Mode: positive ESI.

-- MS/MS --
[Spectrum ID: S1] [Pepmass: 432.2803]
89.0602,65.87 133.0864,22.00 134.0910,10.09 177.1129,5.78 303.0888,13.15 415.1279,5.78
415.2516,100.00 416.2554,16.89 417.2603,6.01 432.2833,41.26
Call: Tentatively Nonaethylene glycol, OCCOCCOCCOCCOCCOCCOCCOCCOCCO (C18H38O10, [M+NH4]+). This ion alone may not settle the call. Estimated probability 0.56. Observed at 2.4 min.
Annotated peaks: m/z 89.0602 C4H9O2+; m/z 133.0864 C6H13O3+; m/z 177.1129 C8H17O4+; m/z 415.2516 C18H39O10+ (loss of NH3); m/z 432.2833 C18H42NO10+ (precursor)

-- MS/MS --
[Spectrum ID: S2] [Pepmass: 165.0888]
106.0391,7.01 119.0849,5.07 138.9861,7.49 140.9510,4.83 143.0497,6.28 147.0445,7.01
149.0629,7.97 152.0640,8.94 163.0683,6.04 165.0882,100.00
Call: Ion formula probably C8H14NaO2+. A better scan would help confirm this. Observed at 2.4 min.

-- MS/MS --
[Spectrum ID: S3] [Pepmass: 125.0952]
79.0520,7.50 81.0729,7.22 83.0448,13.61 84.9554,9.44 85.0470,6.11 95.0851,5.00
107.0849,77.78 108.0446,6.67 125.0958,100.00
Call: C8H13O+; most likely C8H12O as [M+H]+. No structure assigned. A better scan would help confirm this. Estimated probability 0.72. Observed at 2.4 min.
Possible structures for C8H12O [M+H]+ (probability): 3-propan-2-ylidenecyclopentan-1-one, CC(C)=C1CCC(=O)C1: 0.04; 3,5-Dimethyl-2-cyclohexen-1-one, CC1=CC(=O)CC(C)C1: 0.04; 2,4-dimethylcyclohex-2-en-1-one, CC1=CC(C)CCC1=O: 0.03; 1-(5-methylcyclopenten-1-yl)ethanone, CC(=O)C1=CCCC1C: 0.03; 2,3-Dimethyl-2-cyclohexen-1-one, CC1=C(C)C(=O)CCC1: 0.03; none of these: 0.83
Annotated peaks: m/z 95.0851 C7H11+ (loss of CH2O); m/z 107.0849 C8H11+ (loss of H2O); m/z 125.0958 C8H13O+ (precursor)

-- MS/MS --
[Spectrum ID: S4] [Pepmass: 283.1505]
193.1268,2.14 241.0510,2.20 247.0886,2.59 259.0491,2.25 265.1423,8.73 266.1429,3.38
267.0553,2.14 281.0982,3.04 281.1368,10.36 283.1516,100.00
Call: No confident match or formula. Observed at 2.3 min.

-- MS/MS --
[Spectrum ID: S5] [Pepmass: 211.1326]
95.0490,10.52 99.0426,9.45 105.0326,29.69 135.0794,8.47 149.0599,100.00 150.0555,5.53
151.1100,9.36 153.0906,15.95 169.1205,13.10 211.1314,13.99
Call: C12H19O3+; most likely C12H18O3 as [M+H]+. No structure assigned. A better scan would help confirm this. Estimated probability 0.89. Observed at 2.2 min.
Annotated peaks: m/z 95.0490 C6H7O+ (loss of C6H12O2); m/z 105.0326 C7H5O+ (loss of C5H14O2); m/z 135.0794 C9H11O+ (loss of C3H8O2); m/z 149.0599 C9H9O2+ (loss of C3H10O); m/z 153.0906 C9H13O2+ (loss of C3H6O); m/z 211.1314 C12H19O3+ (precursor)

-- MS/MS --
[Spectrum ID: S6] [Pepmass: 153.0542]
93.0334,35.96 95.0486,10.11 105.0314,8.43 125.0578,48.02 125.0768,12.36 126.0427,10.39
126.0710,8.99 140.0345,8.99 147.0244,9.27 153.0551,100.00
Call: C8H9O3+; most likely C8H8O3 as [M+H]+. No structure assigned. Observed at 2.2 min.

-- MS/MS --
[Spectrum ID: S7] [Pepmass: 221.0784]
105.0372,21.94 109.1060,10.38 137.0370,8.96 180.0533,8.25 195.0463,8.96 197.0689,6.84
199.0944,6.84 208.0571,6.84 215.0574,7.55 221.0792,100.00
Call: Ion formula probably C10H14NaO4+. A better scan would help confirm this. Observed at 2.0 min.

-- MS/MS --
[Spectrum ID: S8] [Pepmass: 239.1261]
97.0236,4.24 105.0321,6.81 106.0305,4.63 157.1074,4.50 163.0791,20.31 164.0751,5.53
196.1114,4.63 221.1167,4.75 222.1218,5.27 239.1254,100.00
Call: By mass alone: 157.1074 C6H13N4O+. Observed at 2.5 min.

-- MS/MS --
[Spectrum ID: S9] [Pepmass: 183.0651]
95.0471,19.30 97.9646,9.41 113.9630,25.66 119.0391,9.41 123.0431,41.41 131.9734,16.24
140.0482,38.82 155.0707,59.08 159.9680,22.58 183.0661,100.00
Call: Tentatively Syringaldehyde, COc1cc(C=O)cc(OC)c1O or a related isomer (C9H10O4, [M+H]+). Observed at 2.5 min.

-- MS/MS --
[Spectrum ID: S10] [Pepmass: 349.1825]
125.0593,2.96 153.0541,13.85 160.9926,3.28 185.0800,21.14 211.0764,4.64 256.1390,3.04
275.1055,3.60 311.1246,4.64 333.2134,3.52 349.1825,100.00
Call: Ion formula probably C14H30NaO8+. This ion alone may not settle the call. Observed at 2.1 min.

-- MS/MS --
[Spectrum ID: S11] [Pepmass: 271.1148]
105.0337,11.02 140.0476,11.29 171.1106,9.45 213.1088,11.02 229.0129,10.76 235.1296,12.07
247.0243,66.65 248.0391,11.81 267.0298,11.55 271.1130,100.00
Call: Unknown. Observed at 2.5 min.

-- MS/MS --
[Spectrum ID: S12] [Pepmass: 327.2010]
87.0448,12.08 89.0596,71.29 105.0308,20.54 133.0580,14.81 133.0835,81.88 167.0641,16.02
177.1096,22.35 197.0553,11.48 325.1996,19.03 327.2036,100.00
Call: By mass alone: 89.0596 C4H9O2+, 87.0448 C4H7O2+. Observed at 2.1 min.

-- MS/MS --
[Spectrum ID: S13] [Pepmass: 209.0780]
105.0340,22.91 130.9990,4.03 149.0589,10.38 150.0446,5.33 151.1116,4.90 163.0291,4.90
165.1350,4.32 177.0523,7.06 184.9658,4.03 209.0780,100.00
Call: Ion formula probably C9H14NaO4+. Observed at 2.2 min.

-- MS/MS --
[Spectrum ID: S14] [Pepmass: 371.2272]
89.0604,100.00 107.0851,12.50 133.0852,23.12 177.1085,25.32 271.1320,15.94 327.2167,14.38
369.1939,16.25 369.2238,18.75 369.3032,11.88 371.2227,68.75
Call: By mass alone: 107.0851 C8H11+, 89.0604 C4H9O2+. Ranked ion formulas (unconfirmed): C16H35O9+ (32% of fragment height). Observed at 2.3 min.

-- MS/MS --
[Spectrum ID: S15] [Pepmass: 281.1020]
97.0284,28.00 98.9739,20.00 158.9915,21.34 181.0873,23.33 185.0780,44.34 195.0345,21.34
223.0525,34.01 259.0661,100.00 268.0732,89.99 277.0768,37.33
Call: Ion formula probably C14H17O6+. A better scan would help confirm this. Much of the strong signal is not assigned to this ion. Observed at 2.1 min.

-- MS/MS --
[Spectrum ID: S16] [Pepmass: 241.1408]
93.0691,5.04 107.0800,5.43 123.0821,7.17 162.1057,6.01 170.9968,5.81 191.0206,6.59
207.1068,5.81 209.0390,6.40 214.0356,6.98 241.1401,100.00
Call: Ion formula probably C11H22NaO4+. A better scan would help confirm this. Observed at 2.2 min.

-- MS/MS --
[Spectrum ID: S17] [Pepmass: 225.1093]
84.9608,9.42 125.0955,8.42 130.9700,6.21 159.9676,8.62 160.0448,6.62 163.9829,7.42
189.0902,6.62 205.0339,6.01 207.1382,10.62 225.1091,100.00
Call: Ion formula probably C10H18NaO4+. A better scan would help confirm this. Observed at 2.4 min.

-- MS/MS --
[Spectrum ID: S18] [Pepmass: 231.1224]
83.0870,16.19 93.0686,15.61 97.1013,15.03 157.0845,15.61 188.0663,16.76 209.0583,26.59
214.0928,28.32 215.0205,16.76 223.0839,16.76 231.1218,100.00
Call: Composition C11H19O5+; not identified further. A better scan would help confirm this. Observed at 2.5 min.

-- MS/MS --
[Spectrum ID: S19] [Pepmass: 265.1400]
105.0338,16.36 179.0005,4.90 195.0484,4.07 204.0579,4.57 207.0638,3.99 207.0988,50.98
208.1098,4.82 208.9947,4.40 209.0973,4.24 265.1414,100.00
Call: Ion formula probably C13H22NaO4+. A better scan would help confirm this. Estimated probability 0.82. Observed at 2.5 min.
Annotated peaks: m/z 105.0338 C7H5O+ (loss of C6H17NaO3); m/z 207.0988 C10H16NaO3+ (loss of C3H6O); m/z 265.1414 C13H22NaO4+ (precursor)

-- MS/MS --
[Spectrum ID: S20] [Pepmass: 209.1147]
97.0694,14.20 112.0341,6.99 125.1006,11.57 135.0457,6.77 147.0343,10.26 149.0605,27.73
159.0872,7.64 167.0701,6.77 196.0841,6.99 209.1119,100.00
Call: No annotation. Observed at 2.5 min.

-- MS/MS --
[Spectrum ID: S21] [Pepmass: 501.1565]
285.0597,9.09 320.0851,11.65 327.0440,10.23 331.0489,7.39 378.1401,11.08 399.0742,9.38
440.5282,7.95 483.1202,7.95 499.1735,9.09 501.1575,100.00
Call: Ion formula probably C20H30NaO13+. A better scan would help confirm this. Observed at 1.9 min.

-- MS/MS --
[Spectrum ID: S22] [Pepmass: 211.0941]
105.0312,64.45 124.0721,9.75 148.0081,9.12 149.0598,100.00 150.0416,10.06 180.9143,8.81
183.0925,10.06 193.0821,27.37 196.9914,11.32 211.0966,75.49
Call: Ranked ion formulas (unconfirmed): C9H16NaO4+ (36% of fragment height). Observed at 2.3 min.

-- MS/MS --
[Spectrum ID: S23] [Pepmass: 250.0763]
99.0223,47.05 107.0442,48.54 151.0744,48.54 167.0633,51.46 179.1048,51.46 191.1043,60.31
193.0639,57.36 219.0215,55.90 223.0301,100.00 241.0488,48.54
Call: No annotation. Observed at 2.4 min.

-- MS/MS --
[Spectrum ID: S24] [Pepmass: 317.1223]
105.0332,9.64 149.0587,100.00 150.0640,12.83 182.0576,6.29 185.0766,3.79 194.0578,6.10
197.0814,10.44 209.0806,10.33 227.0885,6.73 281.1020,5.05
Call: Ion formula probably C14H21O8+. May be an in-source fragment. Estimated probability 0.84. Observed at 2.0 min.
Annotated peaks: m/z 105.0332 C7H5O+; m/z 149.0587 C9H9O2+ (loss of C5H12O6); m/z 197.0814 C10H13O4+ (loss of C4H8O4); m/z 209.0806 C11H13O4+ (loss of C3H8O4); m/z 281.1020 C14H17O6+ (loss of 2 H2O)

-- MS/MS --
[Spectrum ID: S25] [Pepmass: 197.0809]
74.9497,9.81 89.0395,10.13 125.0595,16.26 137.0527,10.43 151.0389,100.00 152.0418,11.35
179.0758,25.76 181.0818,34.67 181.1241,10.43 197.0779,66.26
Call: Precursor loses C2H6O to 151.0389. Observed at 2.0 min.

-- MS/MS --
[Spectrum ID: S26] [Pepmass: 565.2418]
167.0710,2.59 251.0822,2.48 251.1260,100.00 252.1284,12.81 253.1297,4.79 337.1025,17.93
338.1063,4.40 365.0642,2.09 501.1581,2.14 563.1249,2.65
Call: Ion formula probably C30H38NaO9+. Estimated probability 0.57. Observed at 2.1 min.
Annotated peaks: m/z 337.1025 C18H18NaO5+

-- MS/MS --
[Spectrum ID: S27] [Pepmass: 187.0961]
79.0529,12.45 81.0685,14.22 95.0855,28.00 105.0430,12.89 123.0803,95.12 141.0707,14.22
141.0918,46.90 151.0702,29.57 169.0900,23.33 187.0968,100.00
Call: Composition C9H15O4+; not identified further. A better scan would help confirm this. Observed at 2.2 min.

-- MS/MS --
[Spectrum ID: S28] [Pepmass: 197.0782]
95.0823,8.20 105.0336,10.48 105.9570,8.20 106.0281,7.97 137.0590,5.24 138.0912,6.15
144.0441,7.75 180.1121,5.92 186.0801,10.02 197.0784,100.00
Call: Ion formula probably C8H14NaO4+. A better scan would help confirm this. Observed at 2.5 min.

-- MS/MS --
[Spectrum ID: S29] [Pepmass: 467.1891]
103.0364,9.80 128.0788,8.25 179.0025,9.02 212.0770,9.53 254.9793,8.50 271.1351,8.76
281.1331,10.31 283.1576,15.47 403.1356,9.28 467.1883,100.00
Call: Ion formula probably C21H32NaO10+. This ion alone may not settle the call. Observed at 2.4 min.

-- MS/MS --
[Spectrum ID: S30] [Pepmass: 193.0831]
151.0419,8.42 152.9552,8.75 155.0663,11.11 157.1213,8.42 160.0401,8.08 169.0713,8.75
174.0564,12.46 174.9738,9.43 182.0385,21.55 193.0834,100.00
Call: Ion formula probably C9H14NaO3+. This ion alone may not settle the call. Observed at 2.2 min.

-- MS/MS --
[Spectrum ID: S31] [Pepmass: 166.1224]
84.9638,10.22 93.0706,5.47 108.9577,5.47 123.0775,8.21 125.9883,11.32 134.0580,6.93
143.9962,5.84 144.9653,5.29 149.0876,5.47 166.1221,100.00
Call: Ion formula probably C10H16NO+. Observed at 2.4 min.

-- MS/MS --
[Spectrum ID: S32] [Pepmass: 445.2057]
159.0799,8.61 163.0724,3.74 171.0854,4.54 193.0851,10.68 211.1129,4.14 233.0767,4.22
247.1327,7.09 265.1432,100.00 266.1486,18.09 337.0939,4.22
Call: Tentatively dihydrophaseic acid 4-O-glucoside, CC(C=CC1(O)C2(C)COC1(C)CC(OC1OC(CO)C(O)C(O)C1O)C2)=CC(=O)O or a related isomer (C21H32O10, [M+H]+). Class: Prenol lipids. Estimated probability 0.57. Observed at 2.4 min.
Possible structures for C21H32O10 [M+H]+ (probability): dihydrophaseic acid 4-O-glucoside, CC(C=CC1(O)C2(C)COC1(C)CC(OC1OC(CO)C(O)C(O)C1O)C2)=CC(=O)O: 0.57; none of these: 0.43
Annotated peaks: m/z 159.0799 C11H11O+; m/z 193.0851 C11H13O3+; m/z 247.1327 C15H19O3+ (loss of C6H14O7); m/z 265.1432 C15H21O4+ (loss of C6H12O6)

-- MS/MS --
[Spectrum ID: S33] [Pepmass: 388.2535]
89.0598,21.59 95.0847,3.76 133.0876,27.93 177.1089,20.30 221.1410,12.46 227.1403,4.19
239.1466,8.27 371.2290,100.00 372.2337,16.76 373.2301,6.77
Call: Ion formula probably C16H38NO9+. A better scan would help confirm this. Estimated probability 0.73. Observed at 2.3 min.
Annotated peaks: m/z 89.0598 C4H9O2+; m/z 371.2290 C16H35O9+ (loss of NH3)

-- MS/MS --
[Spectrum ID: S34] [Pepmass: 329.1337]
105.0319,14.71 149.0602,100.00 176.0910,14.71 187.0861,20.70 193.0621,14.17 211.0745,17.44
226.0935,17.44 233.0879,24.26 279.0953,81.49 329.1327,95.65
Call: Not annotated. Observed at 2.0 min.

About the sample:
Species: Homo sapiens
Instrument: maXis
Run details: material: feces
Dataset: Danone fermentation study
